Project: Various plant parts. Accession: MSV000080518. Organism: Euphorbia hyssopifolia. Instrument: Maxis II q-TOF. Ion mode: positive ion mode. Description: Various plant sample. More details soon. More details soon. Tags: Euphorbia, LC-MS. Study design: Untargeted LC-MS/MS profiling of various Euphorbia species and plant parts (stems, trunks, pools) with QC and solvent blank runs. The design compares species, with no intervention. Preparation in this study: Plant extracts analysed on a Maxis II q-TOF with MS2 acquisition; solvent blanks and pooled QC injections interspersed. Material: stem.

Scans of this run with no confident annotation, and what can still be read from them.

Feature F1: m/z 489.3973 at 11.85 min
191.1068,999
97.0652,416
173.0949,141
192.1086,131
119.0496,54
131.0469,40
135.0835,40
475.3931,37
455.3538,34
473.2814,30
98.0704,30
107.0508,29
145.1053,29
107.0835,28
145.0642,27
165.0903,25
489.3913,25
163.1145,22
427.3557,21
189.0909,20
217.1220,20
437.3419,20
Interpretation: Tentative composition C31H53O4+. Estimated probability 0.64.
Peak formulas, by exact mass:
  m/z 97.0652 C6H9O+
  m/z 119.0496 C8H7O+
  m/z 191.1068 C12H15O2+
  m/z 489.3913 precursor

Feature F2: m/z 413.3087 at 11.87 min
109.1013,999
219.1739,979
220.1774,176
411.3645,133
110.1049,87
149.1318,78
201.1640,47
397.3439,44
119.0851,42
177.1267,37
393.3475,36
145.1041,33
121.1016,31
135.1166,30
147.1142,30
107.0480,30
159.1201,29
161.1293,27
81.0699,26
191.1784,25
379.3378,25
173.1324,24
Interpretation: Tentative composition C27H41O3+. Estimated probability 0.85.
Peak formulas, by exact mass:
  m/z 109.1013 C8H13+
  m/z 119.0851 C9H11+
  m/z 201.1640 C15H21+
  m/z 219.1739 C15H23O+ loss of C12H18O2
Ranked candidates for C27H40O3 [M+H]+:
  CCCCC=CC(C)=CC=CC(=O)OC1CCC2CC(=O)C(=C(C)C)CC2(C)C1C (in silico): 0.08
  CC=CCCC=CCCC=CC(=O)OC(=O)C=C(C)CCC=C(C)CCC=C(C)C: 0.06
  none of these: 0.86

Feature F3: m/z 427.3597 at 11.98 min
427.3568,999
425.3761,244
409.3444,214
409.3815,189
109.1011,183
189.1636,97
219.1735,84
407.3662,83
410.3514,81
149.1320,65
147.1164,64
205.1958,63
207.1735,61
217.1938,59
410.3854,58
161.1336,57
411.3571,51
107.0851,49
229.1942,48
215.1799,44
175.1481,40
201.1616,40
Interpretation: The ion is C29H47O2+. Estimated probability 0.95.
Peak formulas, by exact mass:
  m/z 107.0851 C8H11+
  m/z 109.1011 C8H13+
  m/z 175.1481 C13H19+
  m/z 189.1636 C14H21+
  m/z 205.1958 C15H25+
  m/z 207.1735 C14H23O+
  m/z 215.1799 C16H23+
  m/z 219.1735 C15H23O+
  m/z 229.1942 C17H25+ loss of C12H22O2
  m/z 409.3444 C29H45O+ loss of H2O
  m/z 427.3568 precursor

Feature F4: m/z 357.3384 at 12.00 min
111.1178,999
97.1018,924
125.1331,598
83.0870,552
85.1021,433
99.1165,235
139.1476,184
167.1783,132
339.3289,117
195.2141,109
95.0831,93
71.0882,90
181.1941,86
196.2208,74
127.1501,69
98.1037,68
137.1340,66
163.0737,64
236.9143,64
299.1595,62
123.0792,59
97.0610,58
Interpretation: Small ions: 139.1476 C10H19+, 125.1331 C9H17+, 99.1165 C7H15+, 97.1018 C7H13+. No formula scored well. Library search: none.

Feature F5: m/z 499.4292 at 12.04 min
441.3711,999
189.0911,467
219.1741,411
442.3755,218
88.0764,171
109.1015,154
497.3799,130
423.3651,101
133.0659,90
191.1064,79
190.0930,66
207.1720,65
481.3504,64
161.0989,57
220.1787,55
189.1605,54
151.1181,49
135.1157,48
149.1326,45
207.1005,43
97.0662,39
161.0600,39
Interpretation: Tentative composition C32H55N2O2+. Another ion of the same compound would help confirm this. Estimated probability 0.54.
Peak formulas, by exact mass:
  m/z 88.0764 C4H10NO+
  m/z 109.1015 C8H13+
  m/z 189.0911 C12H13O2+
  m/z 189.1605 C9H21N2O2+
  m/z 191.1064 C12H15O2+
  m/z 219.1741 C15H23O+
  m/z 441.3711 C30H49O2+ loss of C2H6N2

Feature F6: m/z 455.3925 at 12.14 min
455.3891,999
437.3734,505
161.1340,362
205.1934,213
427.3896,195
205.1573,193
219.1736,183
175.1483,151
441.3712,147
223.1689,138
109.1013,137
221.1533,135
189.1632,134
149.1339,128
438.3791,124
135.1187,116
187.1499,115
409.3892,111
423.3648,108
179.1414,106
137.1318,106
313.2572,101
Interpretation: The ion is C31H51O2+. This scan alone may not settle the call.

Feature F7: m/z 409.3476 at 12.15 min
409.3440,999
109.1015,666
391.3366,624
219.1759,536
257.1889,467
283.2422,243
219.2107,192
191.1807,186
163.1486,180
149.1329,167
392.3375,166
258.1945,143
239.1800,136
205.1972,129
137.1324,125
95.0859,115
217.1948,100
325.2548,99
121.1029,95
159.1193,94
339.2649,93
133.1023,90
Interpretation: Tentative composition C29H45O+. This scan alone may not settle the call. Estimated probability 0.86.
Peak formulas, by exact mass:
  m/z 95.0859 C7H11+
  m/z 109.1015 C8H13+
  m/z 137.1324 C10H17+
  m/z 217.1948 C16H25+ loss of C13H20O
  m/z 219.2107 C16H27+ loss of C13H18O
  m/z 239.1800 C18H23+ loss of C11H22O
  m/z 257.1889 C18H25O+ loss of C11H20
  m/z 283.2422 C21H31+ loss of C8H14O
  m/z 391.3366 C29H43+ loss of H2O
  m/z 409.3440 precursor

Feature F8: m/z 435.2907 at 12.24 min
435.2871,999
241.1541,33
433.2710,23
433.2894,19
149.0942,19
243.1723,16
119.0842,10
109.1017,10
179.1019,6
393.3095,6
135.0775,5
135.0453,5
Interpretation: Tentative composition C27H40NaO3+. Another ion of the same compound would help confirm this.

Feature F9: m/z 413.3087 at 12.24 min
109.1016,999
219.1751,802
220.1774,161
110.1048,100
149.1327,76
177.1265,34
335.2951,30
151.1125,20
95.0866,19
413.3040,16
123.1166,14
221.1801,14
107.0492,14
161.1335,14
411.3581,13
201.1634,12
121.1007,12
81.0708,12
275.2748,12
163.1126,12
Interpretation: Tentative composition C27H41O3+. Estimated probability 0.85.
Peak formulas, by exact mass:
  m/z 109.1016 C8H13+
  m/z 219.1751 C15H23O+ loss of C12H18O2
  m/z 413.3040 precursor
Ranked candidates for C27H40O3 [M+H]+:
  CCCCC=CC(C)=CC=CC(=O)OC1CCC2CC(=O)C(=C(C)C)CC2(C)C1C (in silico): 0.08
  CC=CCCC=CCCC=CC(=O)OC(=O)C=C(C)CCC=C(C)CCC=C(C)C: 0.06
  none of these: 0.86

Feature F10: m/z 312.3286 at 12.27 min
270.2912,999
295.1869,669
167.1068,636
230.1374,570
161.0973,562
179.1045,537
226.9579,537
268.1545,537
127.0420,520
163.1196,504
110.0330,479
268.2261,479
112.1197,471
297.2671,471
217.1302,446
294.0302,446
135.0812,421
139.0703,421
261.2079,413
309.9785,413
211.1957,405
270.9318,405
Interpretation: No formula scored well. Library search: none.

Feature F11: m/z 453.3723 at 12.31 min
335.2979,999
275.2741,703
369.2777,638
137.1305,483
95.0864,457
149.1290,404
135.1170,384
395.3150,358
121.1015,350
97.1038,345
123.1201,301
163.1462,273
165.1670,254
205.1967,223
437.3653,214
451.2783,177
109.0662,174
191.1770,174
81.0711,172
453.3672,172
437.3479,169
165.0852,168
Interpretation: No formula scored well. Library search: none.

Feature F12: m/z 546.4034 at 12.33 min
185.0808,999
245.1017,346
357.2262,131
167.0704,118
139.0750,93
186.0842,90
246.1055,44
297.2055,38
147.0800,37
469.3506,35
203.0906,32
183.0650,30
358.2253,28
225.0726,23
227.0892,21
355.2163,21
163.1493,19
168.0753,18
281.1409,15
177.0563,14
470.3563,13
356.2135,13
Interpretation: Ion C29H56NO8+, likely [M+NH4]+ of C29H52O8; structure open. Estimated probability 0.71.
Peak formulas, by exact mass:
  m/z 139.0750 C8H11O2+
  m/z 167.0704 C9H11O3+
  m/z 185.0808 C9H13O4+
  m/z 245.1017 C11H17O6+
  m/z 357.2262 C19H33O6+ loss of C10H23NO2

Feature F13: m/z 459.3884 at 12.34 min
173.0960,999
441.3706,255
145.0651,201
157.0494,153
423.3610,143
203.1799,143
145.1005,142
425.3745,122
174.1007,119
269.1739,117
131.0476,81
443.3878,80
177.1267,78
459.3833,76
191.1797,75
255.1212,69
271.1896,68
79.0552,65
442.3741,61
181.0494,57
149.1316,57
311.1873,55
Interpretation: Ion C30H51O3+, likely [M+H]+ of C30H50O3; structure open. Estimated probability 0.76.
Peak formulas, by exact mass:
  m/z 79.0552 C6H7+
  m/z 145.0651 C10H9O+
  m/z 145.1005 C11H13+
  m/z 173.0960 C12H13O+
  m/z 177.1267 C12H17O+
  m/z 191.1797 C14H23+
  m/z 423.3610 C30H47O+ loss of 2 H2O
  m/z 441.3706 C30H49O2+ loss of H2O
  m/z 459.3833 precursor
Ranked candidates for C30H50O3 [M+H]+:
  soyasapogenol B, CC1(C)CC(O)C2(C)CCC3(C)C(=CCC4C5(C)CCC(O)C(C)(CO)C5CCC43C)C2C1: 0.10
  none of these: 0.90

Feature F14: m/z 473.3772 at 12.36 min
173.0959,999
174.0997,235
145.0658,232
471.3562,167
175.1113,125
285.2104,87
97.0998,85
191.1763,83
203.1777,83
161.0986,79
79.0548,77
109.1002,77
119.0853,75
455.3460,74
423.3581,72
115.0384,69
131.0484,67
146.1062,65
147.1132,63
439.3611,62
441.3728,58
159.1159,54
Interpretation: Tentative composition C29H49N2O3+. Estimated probability 0.60.
Peak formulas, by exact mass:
  m/z 79.0548 C6H7+
  m/z 109.1002 C8H13+
  m/z 115.0384 C5H7O3+
  m/z 119.0853 C9H11+
  m/z 131.0484 C9H7O+
  m/z 159.1159 C12H15+
  m/z 173.0959 C12H13O+
  m/z 175.1113 C12H15O+
  m/z 191.1763 C9H23N2O2+
  m/z 423.3581 C25H47N2O3+ loss of C4H2

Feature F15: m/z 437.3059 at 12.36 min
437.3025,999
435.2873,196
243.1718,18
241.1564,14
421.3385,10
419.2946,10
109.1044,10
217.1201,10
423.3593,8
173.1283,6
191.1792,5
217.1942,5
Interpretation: Ion C27H42NaO3+, likely [M+Na]+ of C27H42O3; structure open.

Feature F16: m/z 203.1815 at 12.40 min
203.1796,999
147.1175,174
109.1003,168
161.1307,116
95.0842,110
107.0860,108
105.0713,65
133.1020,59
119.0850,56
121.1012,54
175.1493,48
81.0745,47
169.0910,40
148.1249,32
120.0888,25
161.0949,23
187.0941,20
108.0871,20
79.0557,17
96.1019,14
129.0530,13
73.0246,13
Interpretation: Ion C15H23+, likely [M+H-H2O]+ of C15H24O; structure open. This scan alone may not settle the call. Estimated probability 0.86.
Peak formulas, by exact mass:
  m/z 107.0860 C8H11+ loss of C7H12
  m/z 109.1003 C8H13+ loss of C7H10
  m/z 119.0850 C9H11+ loss of C6H12
  m/z 133.1020 C10H13+ loss of C5H10
  m/z 148.1249 C11H16+•

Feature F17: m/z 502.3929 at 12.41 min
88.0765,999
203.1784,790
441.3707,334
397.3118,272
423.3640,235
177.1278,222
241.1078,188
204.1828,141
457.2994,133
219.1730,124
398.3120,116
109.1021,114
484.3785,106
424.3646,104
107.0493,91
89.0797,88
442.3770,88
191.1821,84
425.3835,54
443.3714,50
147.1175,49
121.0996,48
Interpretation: Tentative composition C31H52NO4+. Estimated probability 0.79.
Peak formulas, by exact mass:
  m/z 88.0765 C4H10NO+
  m/z 107.0493 C7H7O+
  m/z 109.1021 C8H13+
  m/z 177.1278 C12H17O+
  m/z 397.3118 C27H41O2+ loss of C4H11NO2
  m/z 423.3640 C30H47O+ loss of CH5NO3
  m/z 441.3707 C30H49O2+ loss of CH3NO2
  m/z 484.3785 C31H50NO3+ loss of H2O

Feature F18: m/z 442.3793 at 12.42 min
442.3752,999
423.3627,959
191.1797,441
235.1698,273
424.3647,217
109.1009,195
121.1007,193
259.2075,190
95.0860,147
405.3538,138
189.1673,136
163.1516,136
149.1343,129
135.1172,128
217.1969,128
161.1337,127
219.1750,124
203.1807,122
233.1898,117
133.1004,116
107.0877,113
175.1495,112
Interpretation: The ion is C30H49O2+. The selected precursor is its M+1 isotope peak. Estimated probability 0.98.

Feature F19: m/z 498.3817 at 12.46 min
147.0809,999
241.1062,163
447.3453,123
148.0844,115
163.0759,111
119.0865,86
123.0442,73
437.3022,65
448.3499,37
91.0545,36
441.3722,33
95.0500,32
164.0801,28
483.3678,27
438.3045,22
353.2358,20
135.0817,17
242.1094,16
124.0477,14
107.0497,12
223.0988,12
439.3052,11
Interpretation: Tentative composition C28H52NO6+. Estimated probability 0.80.
Peak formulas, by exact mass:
  m/z 119.0865 C9H11+
  m/z 123.0442 C7H7O2+
  m/z 147.0809 C10H11O+
  m/z 163.0759 C10H11O2+
  m/z 241.1062 C12H17O5+

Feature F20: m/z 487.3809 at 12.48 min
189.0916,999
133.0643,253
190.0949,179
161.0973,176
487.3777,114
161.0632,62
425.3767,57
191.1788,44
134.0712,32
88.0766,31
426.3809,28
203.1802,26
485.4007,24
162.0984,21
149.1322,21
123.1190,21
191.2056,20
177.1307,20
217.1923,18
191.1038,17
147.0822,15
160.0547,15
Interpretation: Tentative composition C31H51O4+. This scan alone may not settle the call. Estimated probability 0.90.
Peak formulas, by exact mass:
  m/z 133.0643 C9H9O+
  m/z 189.0916 C12H13O2+
  m/z 191.1788 C14H23+
  m/z 425.3767 C30H49O+ loss of CH2O3
  m/z 487.3777 precursor

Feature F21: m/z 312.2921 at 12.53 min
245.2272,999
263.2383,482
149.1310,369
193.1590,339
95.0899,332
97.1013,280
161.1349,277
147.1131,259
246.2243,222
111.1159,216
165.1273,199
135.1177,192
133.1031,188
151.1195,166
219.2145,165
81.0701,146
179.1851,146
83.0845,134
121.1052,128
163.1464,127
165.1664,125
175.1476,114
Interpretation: The ion is C19H38NO2+.

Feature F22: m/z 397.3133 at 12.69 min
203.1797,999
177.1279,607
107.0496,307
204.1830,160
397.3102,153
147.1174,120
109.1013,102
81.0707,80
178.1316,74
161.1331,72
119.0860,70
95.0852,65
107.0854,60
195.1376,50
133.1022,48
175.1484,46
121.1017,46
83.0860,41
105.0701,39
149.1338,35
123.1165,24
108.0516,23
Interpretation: Likely delta-Tocotrienol, CC(C)=CCCC(C)=CCCC(C)=CCCC1(C)CCc2cc(O)cc(C)c2O1 or a close isomer (C27H40O2, [M+H]+). This scan alone may not settle the call. Estimated probability 0.75.
Peak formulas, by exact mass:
  m/z 81.0707 C6H9+
  m/z 83.0860 C6H11+
  m/z 95.0852 C7H11+
  m/z 107.0496 C7H7O+
  m/z 107.0854 C8H11+
  m/z 109.1013 C8H13+
  m/z 119.0860 C9H11+
  m/z 161.1331 C12H17+
  m/z 175.1484 C13H19+
  m/z 177.1279 C12H17O+
  m/z 195.1376 C12H19O2+
  m/z 397.3102 precursor
Ranked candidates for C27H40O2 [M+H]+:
  delta-Tocotrienol, CC(C)=CCCC(C)=CCCC(C)=CCCC1(C)CCc2cc(O)cc(C)c2O1: 0.18
  none of these: 0.82
